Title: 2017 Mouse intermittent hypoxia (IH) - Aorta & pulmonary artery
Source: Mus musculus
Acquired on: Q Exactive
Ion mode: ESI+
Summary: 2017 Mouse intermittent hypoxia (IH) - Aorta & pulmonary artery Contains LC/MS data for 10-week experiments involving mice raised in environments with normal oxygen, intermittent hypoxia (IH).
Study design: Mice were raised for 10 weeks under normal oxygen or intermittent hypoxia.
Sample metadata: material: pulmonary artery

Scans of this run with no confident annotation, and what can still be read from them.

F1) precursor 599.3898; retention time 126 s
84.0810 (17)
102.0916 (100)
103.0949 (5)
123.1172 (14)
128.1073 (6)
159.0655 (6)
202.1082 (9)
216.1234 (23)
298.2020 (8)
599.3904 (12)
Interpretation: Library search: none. Ranked ion formulas (unconfirmed): C31H55N2O9+ 0.25. Fragments with one fitting formula: 128.1073 C7H14NO+, 123.1172 C9H15+, 102.0916 C5H12NO+, 84.0810 C5H10N+. Commonly read as 84.0810 (lysine or pipecolate immonium), though other structures fit.

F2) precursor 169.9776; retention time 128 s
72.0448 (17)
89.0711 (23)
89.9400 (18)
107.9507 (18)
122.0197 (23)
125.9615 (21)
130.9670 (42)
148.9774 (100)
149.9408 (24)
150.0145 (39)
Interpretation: Reads as inorganic or metal-containing ion. A better scan would help confirm this.

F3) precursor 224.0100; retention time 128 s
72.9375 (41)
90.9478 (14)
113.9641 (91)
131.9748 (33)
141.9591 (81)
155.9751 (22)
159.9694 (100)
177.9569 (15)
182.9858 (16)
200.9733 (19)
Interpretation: Reads as inorganic or metal-containing ion.

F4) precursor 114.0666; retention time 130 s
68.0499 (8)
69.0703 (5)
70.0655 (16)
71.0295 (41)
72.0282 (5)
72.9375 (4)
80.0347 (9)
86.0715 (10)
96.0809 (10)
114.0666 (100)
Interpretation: Tentative composition C4H8N3O+. This spectrum alone may not be enough to confirm it.

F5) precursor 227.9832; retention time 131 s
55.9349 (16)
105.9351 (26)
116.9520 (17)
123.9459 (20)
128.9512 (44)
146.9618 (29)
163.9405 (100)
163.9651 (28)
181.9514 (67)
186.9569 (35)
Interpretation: Reads as inorganic or metal-containing ion.

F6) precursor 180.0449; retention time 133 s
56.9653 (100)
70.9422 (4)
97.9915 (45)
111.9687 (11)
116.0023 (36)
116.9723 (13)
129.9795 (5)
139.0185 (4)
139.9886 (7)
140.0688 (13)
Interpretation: Likely calcium adduct ion: CaC6H10N3O+.

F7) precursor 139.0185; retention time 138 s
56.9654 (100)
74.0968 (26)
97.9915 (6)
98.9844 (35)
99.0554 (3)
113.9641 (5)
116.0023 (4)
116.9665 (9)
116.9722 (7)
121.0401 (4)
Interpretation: Reads as inorganic or metal-containing ion. A better scan would help confirm this.

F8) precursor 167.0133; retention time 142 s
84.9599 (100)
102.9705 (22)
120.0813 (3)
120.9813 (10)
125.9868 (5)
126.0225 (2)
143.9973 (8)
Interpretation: Reads as inorganic or metal-containing ion.

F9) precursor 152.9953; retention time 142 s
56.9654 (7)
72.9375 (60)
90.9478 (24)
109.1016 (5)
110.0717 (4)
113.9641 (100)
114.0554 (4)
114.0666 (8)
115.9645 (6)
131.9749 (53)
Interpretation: Reads as inorganic or metal-containing ion.

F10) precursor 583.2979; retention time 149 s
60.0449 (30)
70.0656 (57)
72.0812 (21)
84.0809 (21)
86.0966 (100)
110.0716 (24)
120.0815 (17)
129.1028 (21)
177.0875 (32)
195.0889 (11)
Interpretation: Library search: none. Ranked ion formulas (unconfirmed): C27H43N4O10+ 0.10. Fragments with one fitting formula: 129.1028 C6H13N2O+, 120.0815 C8H10N+, 110.0716 C5H8N3+, 86.0966 C5H12N+, 84.0809 C5H10N+, 72.0812 C4H10N+, 70.0656 C4H8N+, 60.0449 C2H6NO+. Commonly read as 120.0815 (phenylalanine immonium), 110.0716 (histidine immonium), 86.0966 (leucine or isoleucine immonium), though other structures fit.

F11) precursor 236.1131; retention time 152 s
57.0340 (9) C3H5O+ (loss of C6H13NO5)
86.0966 (5)
125.9649 (9)
159.0655 (100) C7H11O4+ (loss of C2H7NO2)
160.0692 (8)
172.9528 (11)
172.9780 (27)
190.9635 (5)
190.9888 (9)
208.0148 (15)
Interpretation: [M+NH4]+ of C9H14O6, probably triacetin, CC(=O)OCC(COC(C)=O)OC(C)=O. Class: Glycerolipids.
Possible structures for C9H14O6 [M+NH4]+ (probability): triacetin, CC(=O)OCC(COC(C)=O)OC(C)=O: 0.81; 1,1-diacetyloxypropan-2-yl acetate, CC(=O)OC(C)C(OC(C)=O)OC(C)=O: 0.04; none of these: 0.15

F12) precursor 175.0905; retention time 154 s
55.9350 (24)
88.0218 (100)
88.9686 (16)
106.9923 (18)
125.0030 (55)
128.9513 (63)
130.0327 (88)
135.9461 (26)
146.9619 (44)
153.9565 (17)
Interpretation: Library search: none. No confident formula. Losses from the precursor: C2H7N to 130.0327.

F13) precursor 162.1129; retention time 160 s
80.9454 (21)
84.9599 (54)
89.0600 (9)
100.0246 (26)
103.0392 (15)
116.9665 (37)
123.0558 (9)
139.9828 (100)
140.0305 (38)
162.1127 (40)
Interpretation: Ion formula C7H16NO3+; adduct and structure open. Much of the strong signal is not assigned to this ion.

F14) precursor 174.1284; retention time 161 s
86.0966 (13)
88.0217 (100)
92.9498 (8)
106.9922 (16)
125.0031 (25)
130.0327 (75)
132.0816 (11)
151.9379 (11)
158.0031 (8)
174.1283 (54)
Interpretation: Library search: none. No confident formula. Losses from the precursor: C3H6 to 132.0816. Fragments with one fitting formula: 132.0816 C9H10N+.

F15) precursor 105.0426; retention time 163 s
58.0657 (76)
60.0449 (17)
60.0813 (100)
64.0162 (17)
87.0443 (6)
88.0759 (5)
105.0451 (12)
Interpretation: Ion formula C4H6N2Na+; adduct and structure open. Another ion of the same compound would help confirm this.

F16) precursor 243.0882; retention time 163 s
80.9481 (3)
82.0266 (3)
86.0967 (3)
112.0508 (14) C4H6N3O+ (loss of C8H5NO)
160.9642 (3)
172.0874 (19) C10H10N3+ (loss of C2HNO2)
178.9751 (4)
200.0831 (3) C11H10N3O+ (loss of HNCO)
216.0776 (16) C11H10N3O2+ (loss of HCN)
243.0881 (100) C12H11N4O2+ precursor
Interpretation: [M+H]+ of C12H10N4O2; best candidate, uncertain: lumichrome, Cc1cc2nc3[nH]c(=O)[nH]c(=O)c3nc2cc1C. Class: Pteridines and derivatives.
Possible structures for C12H10N4O2 [M+H]+ (probability): lumichrome, Cc1cc2nc3[nH]c(=O)[nH]c(=O)c3nc2cc1C: 0.62; 7,9-dimethyl-1H-benzo[g]pteridine-2,4-dione, Cc1cc(C)c2nc3[nH]c(=O)[nH]c(=O)c3nc2c1: 0.03; none of these: 0.35

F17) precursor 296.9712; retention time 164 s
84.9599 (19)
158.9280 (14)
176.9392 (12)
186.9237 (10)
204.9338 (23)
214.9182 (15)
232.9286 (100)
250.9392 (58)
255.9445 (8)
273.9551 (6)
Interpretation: Reads as inorganic or metal-containing ion.

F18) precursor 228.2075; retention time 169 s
72.0812 (100) C4H10N+ (loss of C8H16N2O)
116.9521 (10)
128.9513 (15)
146.9618 (10)
156.1387 (50) C9H18NO+ (loss of C3H8N2)
163.9406 (33)
163.9653 (16)
181.9514 (28)
183.1500 (59) C10H19N2O+ (loss of C2H7N)
186.9571 (14)
Interpretation: Tentative composition C12H26N3O+. A better scan would help confirm this.

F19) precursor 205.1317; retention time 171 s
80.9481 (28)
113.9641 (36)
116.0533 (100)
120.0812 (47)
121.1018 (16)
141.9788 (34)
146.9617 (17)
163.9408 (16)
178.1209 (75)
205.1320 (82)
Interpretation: Ion formula C10H18N2NaO+; adduct and structure open. A better scan would help confirm this. Much of the strong signal is not assigned to this ion.

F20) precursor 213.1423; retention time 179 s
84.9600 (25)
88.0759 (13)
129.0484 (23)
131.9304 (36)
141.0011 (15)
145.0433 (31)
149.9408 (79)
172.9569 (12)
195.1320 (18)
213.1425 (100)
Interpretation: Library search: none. No confident formula. Losses from the precursor: H2O to 195.1320.

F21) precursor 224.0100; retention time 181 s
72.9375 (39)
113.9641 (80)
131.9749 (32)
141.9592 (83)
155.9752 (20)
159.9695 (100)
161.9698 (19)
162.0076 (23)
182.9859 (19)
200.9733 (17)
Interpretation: Reads as inorganic or metal-containing ion.

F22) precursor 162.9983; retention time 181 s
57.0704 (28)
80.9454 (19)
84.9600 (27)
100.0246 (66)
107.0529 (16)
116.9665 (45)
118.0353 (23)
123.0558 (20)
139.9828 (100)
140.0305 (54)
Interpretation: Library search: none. No confident formula.

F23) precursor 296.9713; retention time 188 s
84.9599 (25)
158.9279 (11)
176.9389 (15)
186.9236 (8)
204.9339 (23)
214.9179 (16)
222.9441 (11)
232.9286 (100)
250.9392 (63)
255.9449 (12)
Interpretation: Reads as inorganic or metal-containing ion.

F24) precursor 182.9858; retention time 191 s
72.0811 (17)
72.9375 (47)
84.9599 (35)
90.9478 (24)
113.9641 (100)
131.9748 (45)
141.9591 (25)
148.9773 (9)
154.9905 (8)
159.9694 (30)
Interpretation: Reads as inorganic or metal-containing ion.

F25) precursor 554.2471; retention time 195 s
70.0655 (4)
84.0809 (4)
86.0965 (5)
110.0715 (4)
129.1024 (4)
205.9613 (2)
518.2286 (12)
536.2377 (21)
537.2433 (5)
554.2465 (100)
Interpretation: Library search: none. Ranked ion formulas (unconfirmed): C27H35F3N3O6+ 0.11. Losses from the precursor: H2O to 536.2377. Fragments with one fitting formula: 129.1024 C6H13N2O+, 110.0715 C5H8N3+, 86.0965 C5H12N+, 84.0809 C5H10N+, 70.0655 C4H8N+. Commonly read as 110.0715 (histidine immonium), 86.0965 (leucine or isoleucine immonium), 84.0809 (lysine or pipecolate immonium), though other structures fit.

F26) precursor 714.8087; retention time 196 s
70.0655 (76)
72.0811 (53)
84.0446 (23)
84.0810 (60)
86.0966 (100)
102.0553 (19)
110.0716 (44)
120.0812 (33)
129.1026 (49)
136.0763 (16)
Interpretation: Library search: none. No confident formula. Fragments with one fitting formula: 136.0763 C8H10NO+, 129.1026 C6H13N2O+, 120.0812 C8H10N+, 110.0716 C5H8N3+, 102.0553 C4H8NO2+, 86.0966 C5H12N+, 84.0810 C5H10N+, 84.0446 C4H6NO+, 72.0811 C4H10N+, 70.0655 C4H8N+. Commonly read as 136.0763 (tyrosine immonium), 120.0812 (phenylalanine immonium), 110.0716 (histidine immonium), though other structures fit.

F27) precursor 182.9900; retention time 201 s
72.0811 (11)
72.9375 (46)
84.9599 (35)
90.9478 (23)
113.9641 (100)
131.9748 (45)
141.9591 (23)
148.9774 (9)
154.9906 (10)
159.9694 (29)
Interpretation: Reads as inorganic or metal-containing ion.

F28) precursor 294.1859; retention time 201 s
58.0657 (100) C3H8N+
59.0690 (3)
84.0810 (38) C5H10N+
88.0758 (3)
157.0498 (4)
216.0939 (5)
231.1174 (7) C18H15+ (loss of C2H9NO)
276.1751 (95) C20H22N+ (loss of H2O)
277.1785 (27)
294.1859 (4) C20H24NO+ precursor
Interpretation: [M+H]+ of C20H23NO; best candidate, uncertain: E-10-Hydroxyamitriptyline, CN(C)CCC=C1c2ccccc2CC(O)c2ccccc21. Class: Dibenzocycloheptenes.
Possible structures for C20H23NO [M+H]+ (probability): E-10-Hydroxyamitriptyline, CN(C)CCC=C1c2ccccc2CC(O)c2ccccc21: 0.70; CN(C)CCCC1(O)c2ccccc2C=Cc2ccccc21: 0.07; none of these: 0.23

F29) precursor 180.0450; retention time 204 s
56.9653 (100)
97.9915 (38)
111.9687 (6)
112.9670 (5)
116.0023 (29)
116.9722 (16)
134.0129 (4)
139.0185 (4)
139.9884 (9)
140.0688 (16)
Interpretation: Likely calcium adduct ion: CaC6H10N3O+.

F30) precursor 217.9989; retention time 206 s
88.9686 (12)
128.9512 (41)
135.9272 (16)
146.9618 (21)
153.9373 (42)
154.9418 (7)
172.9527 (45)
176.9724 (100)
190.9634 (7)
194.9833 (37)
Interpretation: Reads as inorganic or metal-containing ion.

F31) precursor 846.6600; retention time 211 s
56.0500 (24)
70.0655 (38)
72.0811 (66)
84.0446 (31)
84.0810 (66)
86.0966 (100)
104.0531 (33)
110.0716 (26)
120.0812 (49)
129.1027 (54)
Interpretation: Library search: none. No confident formula. Fragments with one fitting formula: 129.1027 C6H13N2O+, 120.0812 C8H10N+, 110.0716 C5H8N3+, 86.0966 C5H12N+, 84.0810 C5H10N+, 84.0446 C4H6NO+, 72.0811 C4H10N+, 70.0655 C4H8N+, 56.0500 C3H6N+. Commonly read as 120.0812 (phenylalanine immonium), 110.0716 (histidine immonium), 86.0966 (leucine or isoleucine immonium), though other structures fit.

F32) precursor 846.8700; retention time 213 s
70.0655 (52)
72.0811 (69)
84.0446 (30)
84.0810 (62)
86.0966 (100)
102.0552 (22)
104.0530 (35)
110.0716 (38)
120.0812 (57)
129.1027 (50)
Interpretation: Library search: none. No confident formula. Fragments with one fitting formula: 129.1027 C6H13N2O+, 120.0812 C8H10N+, 110.0716 C5H8N3+, 102.0552 C4H8NO2+, 86.0966 C5H12N+, 84.0810 C5H10N+, 84.0446 C4H6NO+, 72.0811 C4H10N+, 70.0655 C4H8N+. Commonly read as 120.0812 (phenylalanine immonium), 110.0716 (histidine immonium), 86.0966 (leucine or isoleucine immonium), though other structures fit.

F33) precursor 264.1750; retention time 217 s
70.0655 (14) C4H8N+ (loss of C15H14)
91.0543 (87) C7H7+ benzyl/tropylium
105.0702 (73) C8H9+ (loss of C11H13N)
117.0702 (63) C9H9+ (loss of C10H13N)
155.0859 (23) C12H11+ (loss of C7H11N)
191.0862 (31) C15H11+ (loss of C4H11N)
205.1019 (14) C16H13+ (*C=C1c2ccccc2CCc2ccccc21)
233.1328 (100) C18H17+ (loss of CH5N)
234.1361 (22)
264.1750 (96) C19H22N+ precursor
Interpretation: [M+H]+ of C19H21N, probably Nortriptyline, CNCCC=C1c2ccccc2CCc2ccccc21.
Possible structures for C19H21N [M+H]+ (probability): Nortriptyline, CNCCC=C1c2ccccc2CCc2ccccc21: 0.74; none of these: 0.26

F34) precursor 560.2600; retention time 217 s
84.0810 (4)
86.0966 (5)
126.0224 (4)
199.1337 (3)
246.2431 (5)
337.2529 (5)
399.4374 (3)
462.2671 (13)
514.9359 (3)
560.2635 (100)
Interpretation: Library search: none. No confident formula. Fragments with one fitting formula: 86.0966 C5H12N+, 84.0810 C5H10N+. Commonly read as 86.0966 (leucine or isoleucine immonium), 84.0810 (lysine or pipecolate immonium), though other structures fit.
